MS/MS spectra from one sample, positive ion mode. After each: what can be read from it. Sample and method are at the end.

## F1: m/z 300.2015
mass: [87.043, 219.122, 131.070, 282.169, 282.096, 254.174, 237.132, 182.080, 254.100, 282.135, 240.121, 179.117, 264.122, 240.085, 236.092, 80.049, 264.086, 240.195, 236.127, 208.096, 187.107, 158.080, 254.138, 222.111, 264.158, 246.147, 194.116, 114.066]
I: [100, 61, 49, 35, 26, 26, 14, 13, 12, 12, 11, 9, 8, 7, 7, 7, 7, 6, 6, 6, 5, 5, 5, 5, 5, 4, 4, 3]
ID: Tentatively Hexaethylene glycol, OCCOCCOCCOCCOCCOCCO (C12H26O7, [M+NH4]+). A better scan would help confirm this. Eluted at 111 s.
Ranked candidates for C12H26O7 [M+NH4]+: Hexaethylene glycol, OCCOCCOCCOCCOCCOCCO: 0.57; not listed: 0.43
Peaks: 87.043 C4H7O2+; 131.070 C6H11O3+; 158.080 C7H12NO3+; 219.122 C10H19O5+; 237.132 C10H21O6+

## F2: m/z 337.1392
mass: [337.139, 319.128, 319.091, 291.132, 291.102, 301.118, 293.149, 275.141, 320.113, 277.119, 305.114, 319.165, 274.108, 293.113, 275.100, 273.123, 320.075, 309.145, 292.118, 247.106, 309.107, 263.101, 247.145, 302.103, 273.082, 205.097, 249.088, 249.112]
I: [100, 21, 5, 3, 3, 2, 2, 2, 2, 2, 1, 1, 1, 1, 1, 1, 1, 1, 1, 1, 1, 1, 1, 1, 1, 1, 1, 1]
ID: Tentative composition C16H21N2O6+. Eluted at 115 s.

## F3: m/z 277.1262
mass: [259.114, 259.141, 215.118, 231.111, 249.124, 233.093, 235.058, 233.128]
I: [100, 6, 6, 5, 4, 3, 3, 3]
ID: Ranked ion formulas (unconfirmed): C16H21O2S+ (score 0.29, explains 31%). Losses from the precursor: H2O to 259.114. Eluted at 145 s.

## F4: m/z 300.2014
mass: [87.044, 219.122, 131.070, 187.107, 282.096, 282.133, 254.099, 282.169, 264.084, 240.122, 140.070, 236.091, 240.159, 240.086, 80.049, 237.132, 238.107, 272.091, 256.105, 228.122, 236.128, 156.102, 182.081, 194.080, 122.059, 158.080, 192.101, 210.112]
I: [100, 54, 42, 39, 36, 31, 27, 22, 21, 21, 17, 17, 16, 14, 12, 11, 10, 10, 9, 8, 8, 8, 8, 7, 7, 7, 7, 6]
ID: Tentative composition C12H30NO7+. A better scan would help confirm this. Eluted at 122 s.

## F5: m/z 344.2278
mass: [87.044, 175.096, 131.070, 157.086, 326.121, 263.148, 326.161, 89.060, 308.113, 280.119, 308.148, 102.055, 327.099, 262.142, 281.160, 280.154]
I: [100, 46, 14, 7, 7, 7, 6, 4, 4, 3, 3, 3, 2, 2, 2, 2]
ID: Tentative composition C14H34NO8+. Eluted at 140 s.
Ranked candidates for C14H30O8 [M+NH4]+: heptaethylene glycol, OCCOCCOCCOCCOCCOCCOCCO: 0.30; not listed: 0.70
Peaks: 87.044 C4H7O2+; 89.060 C4H9O2+; 131.070 C6H11O3+; 157.086 C8H13O3+; 175.096 C8H15O4+; 263.148 C12H23O6+

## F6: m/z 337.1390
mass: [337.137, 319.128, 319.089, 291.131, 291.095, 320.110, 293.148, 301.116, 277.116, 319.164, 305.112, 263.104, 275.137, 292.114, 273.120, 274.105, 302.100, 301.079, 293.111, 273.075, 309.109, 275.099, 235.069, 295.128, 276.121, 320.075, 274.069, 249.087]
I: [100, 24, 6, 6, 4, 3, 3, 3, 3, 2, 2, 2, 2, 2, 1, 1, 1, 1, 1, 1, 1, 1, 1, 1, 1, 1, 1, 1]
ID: Tentative composition C16H21N2O6+. Eluted at 126 s.
Peaks: 273.075 C15H13O5+; 275.137 C15H19N2O3+; 277.116 C14H17N2O4+; 293.111 C14H17N2O5+; 293.148 C15H21N2O4+; 301.116 C16H17N2O4+; 302.100 C16H16NO5+; 305.112 C15H17N2O5+; 319.128 C16H19N2O5+; 337.137 C16H21N2O6+ (precursor)

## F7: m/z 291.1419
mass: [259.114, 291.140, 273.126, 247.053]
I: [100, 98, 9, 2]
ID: Ranked ion formulas (unconfirmed): C17H23O2S+ (score 0.17, explains 52%). Losses from the precursor: CH4O to 259.114. Eluted at 146 s.

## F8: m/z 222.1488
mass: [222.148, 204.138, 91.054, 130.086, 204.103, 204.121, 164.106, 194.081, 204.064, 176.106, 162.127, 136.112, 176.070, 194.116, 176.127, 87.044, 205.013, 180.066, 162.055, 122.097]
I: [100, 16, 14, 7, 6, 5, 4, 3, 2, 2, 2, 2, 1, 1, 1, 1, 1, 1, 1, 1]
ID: Ion formula C13H20NO2+; adduct and structure open. A better scan would help confirm this. Eluted at 122 s.

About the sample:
Source given for the study: environmental samples
MS platform: LTQ Orbitrap Elite
Run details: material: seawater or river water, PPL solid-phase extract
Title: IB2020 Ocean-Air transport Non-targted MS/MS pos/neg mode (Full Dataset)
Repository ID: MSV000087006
